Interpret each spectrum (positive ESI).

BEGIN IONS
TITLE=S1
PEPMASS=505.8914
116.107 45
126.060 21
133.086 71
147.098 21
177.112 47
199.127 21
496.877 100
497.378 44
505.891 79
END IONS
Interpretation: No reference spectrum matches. No formula scored well. tR 335 s. CE 21.

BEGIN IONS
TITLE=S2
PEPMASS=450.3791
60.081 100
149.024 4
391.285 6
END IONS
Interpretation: Best ion formula, uncertain: C24H52NO6+. Another ion of the same compound would help confirm this. Confidence 0.76. The spectrum may be mixed. tR 329 s. CE 21.

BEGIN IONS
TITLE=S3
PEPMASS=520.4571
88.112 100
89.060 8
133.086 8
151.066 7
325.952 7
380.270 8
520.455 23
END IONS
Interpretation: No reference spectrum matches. Candidate ion formulas, none certain: C29H62NO6+ (score 0.64, explains 65%). tR 329 s. CE 21.

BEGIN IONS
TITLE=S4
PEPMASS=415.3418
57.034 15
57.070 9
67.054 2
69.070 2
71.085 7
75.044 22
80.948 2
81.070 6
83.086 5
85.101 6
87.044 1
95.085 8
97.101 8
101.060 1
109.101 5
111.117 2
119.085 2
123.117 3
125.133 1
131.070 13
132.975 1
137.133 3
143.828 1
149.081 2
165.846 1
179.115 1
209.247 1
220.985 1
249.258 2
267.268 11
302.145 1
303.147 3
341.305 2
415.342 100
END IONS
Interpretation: C24H47O5+; most likely C24H46O5 as [M+H]+. No structure assigned. Class: Glycerolipids. Confidence 0.80. tR 328 s. CE 21.
Peak formulas, by exact mass: m/z 57.034 C3H5O+; m/z 57.070 C4H9+; m/z 67.054 C5H7+; m/z 69.070 C5H9+; m/z 71.085 C5H11+; m/z 75.044 C3H7O2+; m/z 81.070 C6H9+; m/z 83.086 C6H11+; m/z 85.101 C6H13+; m/z 87.044 C4H7O2+; m/z 95.085 C7H11+; m/z 97.101 C7H13+; m/z 101.060 C5H9O2+; m/z 109.101 C8H13+; m/z 111.117 C8H15+; m/z 119.085 C9H11+; m/z 123.117 C9H15+; m/z 125.133 C9H17+; m/z 131.070 C6H11O3+; m/z 137.133 C10H17+; m/z 149.081 C6H13O4+; m/z 249.258 C18H33+; m/z 267.268 C18H35O+; m/z 341.305 C21H41O3+ loss of C3H6O2; m/z 415.342 C24H47O5+ precursor
Candidates for C24H48O6 [M+H-H2O]+, with the chance of each: 3-(2,3-Dihydroxypropoxy)-2-hydroxypropyl stearate, CCCCCCCCCCCCCCCCCC(=O)OCC(O)COCC(O)CO 11%; [2-(2,3-dihydroxypropoxy)-3-hydroxypropyl] octadecanoate, CCCCCCCCCCCCCCCCCC(=O)OCC(CO)OCC(O)CO 3%; something else 86%

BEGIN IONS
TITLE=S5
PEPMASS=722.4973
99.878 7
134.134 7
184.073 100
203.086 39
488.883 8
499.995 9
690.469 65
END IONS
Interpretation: Best ion formula, uncertain: C37H73NO10P+. Confidence 0.54. tR 325 s. CE 21.
Peak formulas, by exact mass: m/z 184.073 C5H15NO4P+; m/z 203.086 C16H11+; m/z 690.469 C36H69NO9P+ loss of CH4O

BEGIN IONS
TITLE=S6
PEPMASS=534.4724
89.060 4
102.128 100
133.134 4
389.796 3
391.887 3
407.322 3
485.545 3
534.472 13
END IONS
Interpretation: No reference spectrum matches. Candidate ion formulas, none certain: C30H64NO6+ (score 0.51, explains 52%). tR 328 s. CE 21.

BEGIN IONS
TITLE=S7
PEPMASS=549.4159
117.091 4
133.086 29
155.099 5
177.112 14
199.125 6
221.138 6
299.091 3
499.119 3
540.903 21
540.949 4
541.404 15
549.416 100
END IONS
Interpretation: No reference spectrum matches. No formula scored well. tR 331 s. CE 21.

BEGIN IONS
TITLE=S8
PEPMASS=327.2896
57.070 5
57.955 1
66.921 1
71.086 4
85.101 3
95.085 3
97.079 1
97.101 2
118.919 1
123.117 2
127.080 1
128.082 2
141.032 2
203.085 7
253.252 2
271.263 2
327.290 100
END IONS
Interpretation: Best ion formula, uncertain: C20H39O3+. Confidence 0.80. tR 325 s. CE 21.
Peak formulas, by exact mass: m/z 57.070 C4H9+; m/z 71.086 C5H11+; m/z 85.101 C6H13+; m/z 95.085 C7H11+; m/z 97.101 C7H13+; m/z 123.117 C9H15+; m/z 253.252 C17H33O+ loss of C3H6O2; m/z 271.263 C17H35O2+ loss of C3H4O; m/z 327.290 C20H39O3+ precursor

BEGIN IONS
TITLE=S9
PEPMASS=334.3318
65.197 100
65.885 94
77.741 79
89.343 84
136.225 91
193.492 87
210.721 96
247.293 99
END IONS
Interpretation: Composition C19H44NO3+; not identified further. Another ion of the same compound would help confirm this. Some main peaks are unassigned, so the spectrum may be mixed. tR 334 s. CE 21.

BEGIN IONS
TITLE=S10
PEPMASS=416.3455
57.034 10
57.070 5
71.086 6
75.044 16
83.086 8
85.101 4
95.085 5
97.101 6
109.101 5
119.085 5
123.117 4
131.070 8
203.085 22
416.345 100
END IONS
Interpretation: Composition C24H47O5+; not identified further. Class: Glycerolipids. What was isolated is the M+1 isotope of that ion. Confidence 0.95. tR 329 s. CE 21.

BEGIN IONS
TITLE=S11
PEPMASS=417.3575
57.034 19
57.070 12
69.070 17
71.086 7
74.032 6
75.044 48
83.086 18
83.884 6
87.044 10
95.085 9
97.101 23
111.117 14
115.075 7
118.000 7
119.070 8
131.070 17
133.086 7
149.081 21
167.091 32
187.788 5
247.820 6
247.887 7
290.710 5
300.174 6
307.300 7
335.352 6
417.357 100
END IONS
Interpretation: C24H49O5+; most likely C24H48O5 as [M+H]+. No structure assigned. Class: Glycerolipids. Confidence 0.84. tR 326 s. CE 21.
Peak formulas, by exact mass: m/z 57.034 C3H5O+; m/z 57.070 C4H9+; m/z 69.070 C5H9+; m/z 71.086 C5H11+; m/z 75.044 C3H7O2+; m/z 83.086 C6H11+; m/z 87.044 C4H7O2+; m/z 95.085 C7H11+; m/z 97.101 C7H13+; m/z 111.117 C8H15+; m/z 115.075 C6H11O2+; m/z 119.070 C5H11O3+; m/z 131.070 C6H11O3+; m/z 149.081 C6H13O4+; m/z 167.091 C6H15O5+; m/z 307.300 C21H39O+; m/z 417.357 C24H49O5+ precursor
Candidates for C24H48O5 [M+H]+, with the chance of each: CCCCCCCCC=CCCCCCCCCOCC(O)COCC(O)CO 44%; CCCCCCCCC=CCCCCCCCCOC(CO)COCC(O)CO 12%; something else 44%

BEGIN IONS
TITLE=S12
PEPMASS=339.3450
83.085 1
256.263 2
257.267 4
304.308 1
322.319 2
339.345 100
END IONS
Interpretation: Composition C22H44NO+; not identified further. What was isolated is the M+1 isotope of that ion. The spectrum may be mixed. tR 334 s. CE 21.

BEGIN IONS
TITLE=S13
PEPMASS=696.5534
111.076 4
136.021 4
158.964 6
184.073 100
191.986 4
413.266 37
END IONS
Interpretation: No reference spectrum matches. Candidate ion formulas, none certain: C37H79NO8P+ (score 0.52, explains 65%). If right, neutral C37H78NO8P, [M+H]+. If C37H79NO8P+: assigned ions: 413.266 C19H42O7P+, 184.073 C5H15NO4P+. tR 335 s. CE 21.

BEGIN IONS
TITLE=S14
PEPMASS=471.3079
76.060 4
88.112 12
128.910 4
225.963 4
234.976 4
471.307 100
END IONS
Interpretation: Best ion formula, uncertain: C24H48KO6+. Another ion of the same compound would help confirm this. tR 328 s. CE 21.

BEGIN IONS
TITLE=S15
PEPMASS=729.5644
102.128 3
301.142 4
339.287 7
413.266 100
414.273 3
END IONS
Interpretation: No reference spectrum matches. Candidate ion formulas, none certain: C43H78NaO7+ (score 0.14, explains 66%). tR 331 s. CE 21.

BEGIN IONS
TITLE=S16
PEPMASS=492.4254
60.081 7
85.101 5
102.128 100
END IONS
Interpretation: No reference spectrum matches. Candidate ion formulas, none certain: C27H58NO6+ (score 0.59, explains 58%). The spectrum may be mixed. tR 328 s. CE 21.

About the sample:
Source: Homo sapiens; human cytomegalovirus
Instrument: Thermo Orbitrap Exploris 240
Sample metadata: material: cultured primary fibroblast cells; method: positive mode, reversed phase C18; time: 72 hours post infection; strain: primary human foreskin fibroblasts (HFF); treatment: HCMV infection with phosphonoacetic acid; dose: 100 ug/mL
Data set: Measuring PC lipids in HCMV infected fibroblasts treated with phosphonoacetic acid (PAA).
